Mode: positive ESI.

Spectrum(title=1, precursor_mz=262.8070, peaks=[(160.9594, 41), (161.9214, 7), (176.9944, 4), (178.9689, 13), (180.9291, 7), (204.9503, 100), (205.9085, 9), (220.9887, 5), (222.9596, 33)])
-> Likely inorganic or metal-containing ion. Confidence 0.80. Eluted at 3.7 min.

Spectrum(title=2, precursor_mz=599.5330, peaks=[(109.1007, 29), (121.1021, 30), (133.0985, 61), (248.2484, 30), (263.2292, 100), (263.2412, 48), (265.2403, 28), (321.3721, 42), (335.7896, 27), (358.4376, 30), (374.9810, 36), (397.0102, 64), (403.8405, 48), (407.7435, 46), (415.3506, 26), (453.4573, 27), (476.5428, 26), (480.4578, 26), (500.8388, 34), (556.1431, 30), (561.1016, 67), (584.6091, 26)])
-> No confident match or formula. Eluted at 3.6 min.

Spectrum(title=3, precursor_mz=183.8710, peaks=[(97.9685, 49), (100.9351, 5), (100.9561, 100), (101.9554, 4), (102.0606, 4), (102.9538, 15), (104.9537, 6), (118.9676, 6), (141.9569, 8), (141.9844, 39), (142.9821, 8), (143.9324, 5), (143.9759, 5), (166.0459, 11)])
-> Likely inorganic or metal-containing ion. Confidence 0.80. Eluted at 3.7 min.

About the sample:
Instrument: Xevo TQ MS
Sample metadata: run type: blank
Data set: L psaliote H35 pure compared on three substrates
Tags: Hyperparasite fungi
Repository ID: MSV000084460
